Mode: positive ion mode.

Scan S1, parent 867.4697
Big peaks: 79.0543 [C6H7+] 81.0699 [C6H9+] 87.0440 [C4H7O2+] 89.0597 [C4H9O2+] 93.0698 [C7H9+] 95.0854 [C7H11+] 107.0855 [C8H11+] 133.0858. Mid-size peaks: 67.0545 [C5H7+] 119.0855 [C9H11+].
Tentative composition C43H72NaO16+. Another ion of the same compound would help confirm this. Elutes at 7.5 min.

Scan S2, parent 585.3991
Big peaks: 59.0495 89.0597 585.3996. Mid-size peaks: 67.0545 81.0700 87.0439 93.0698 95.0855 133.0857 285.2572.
By mass alone: 95.0855 C7H11+, 93.0698 C7H9+, 89.0597 C4H9O2+, 87.0439 C4H7O2+, 81.0700 C6H9+, 67.0545 C5H7+, 59.0495 C3H7O+. Elutes at 7.5 min.

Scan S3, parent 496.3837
Big peaks: 89.0597 [C4H9O2+] 227.2005 [C14H27O2+]. Mid-size peaks: 57.0703 [C4H9+] 71.0858 [C5H11+] 73.0286 [C3H5O2+] 85.1012 [C6H13+] 133.0858 184.0733 [C9H12O4+•] 233.2262 [C17H29+] 435.2688.
Tentative composition C25H54NO8+. The call may need more than this one scan. Elutes at 7.5 min.

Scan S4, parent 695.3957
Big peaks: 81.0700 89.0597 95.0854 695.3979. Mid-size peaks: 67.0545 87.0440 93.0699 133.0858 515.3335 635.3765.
Losses from the precursor: C2H4O2 to 635.3765, C6H12O6 to 515.3335. By mass alone: 95.0854 C7H11+, 93.0699 C7H9+, 89.0597 C4H9O2+, 87.0440 C4H7O2+, 81.0700 C6H9+, 67.0545 C5H7+. Ranked ion formulas (unconfirmed): C32H59N2O14+ (100% of fragment height). Elutes at 7.5 min.

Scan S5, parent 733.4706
Big peaks: 733.4705 [C36H70NaO13+ (precursor)]. Mid-size peaks: 87.0440 [C4H7O2+] 89.0596 [C4H9O2+] 133.0857. Small peaks: 57.0703 [C4H9+] 71.0857 [C5H11+] 73.0285 [C3H5O2+] 81.0698 [C6H9+] 95.0854 [C7H11+] 177.1125 [C8H17O4+].
Ion C36H70NaO13+, likely [M+Na]+ of C36H70O13; structure open. Another ion of the same compound would help confirm this. Elutes at 7.5 min.

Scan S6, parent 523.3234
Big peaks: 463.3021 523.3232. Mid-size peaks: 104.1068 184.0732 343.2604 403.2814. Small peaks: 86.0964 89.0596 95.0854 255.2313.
Losses from the precursor: C2H4O2 to 463.3021, C6H12O6 to 343.2604. By mass alone: 104.1068 C5H14NO+, 95.0854 C7H11+, 89.0596 C4H9O2+, 86.0964 C5H12N+. Elutes at 7.5 min.

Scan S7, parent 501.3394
Big peaks: 501.3408 [C27H49O8+ (precursor)]. Mid-size peaks: 73.0650 [C4H9O+] 81.0699 [C6H9+] 89.0597 95.0855 [C7H11+] 109.1011 [C8H13+]. Small peaks: 57.0703 [C4H9+] 71.0857 [C5H11+] 87.0439 [C4H7O2+] 149.1324 [C11H17+].
Tentative composition C27H49O8+. Another ion of the same compound would help confirm this. Elutes at 7.5 min.

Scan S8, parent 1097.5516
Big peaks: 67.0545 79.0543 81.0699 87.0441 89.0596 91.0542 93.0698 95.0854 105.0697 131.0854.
By mass alone: 131.0854 C10H11+, 105.0697 C8H9+, 95.0854 C7H11+, 93.0698 C7H9+, 91.0542 C7H7+, 89.0596 C4H9O2+, 87.0441 C4H7O2+, 81.0699 C6H9+, 79.0543 C6H7+, 67.0545 C5H7+. Elutes at 7.5 min.

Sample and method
Organism: Homo sapiens
Mass spectrometer: Q Exactive
Study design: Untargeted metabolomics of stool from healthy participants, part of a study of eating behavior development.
Extract: ethanol-water (9:1)
Clinical group: healthy
Method: C18 RP-UHPLC, Q Exactive, positive mode
Material: stool
Study: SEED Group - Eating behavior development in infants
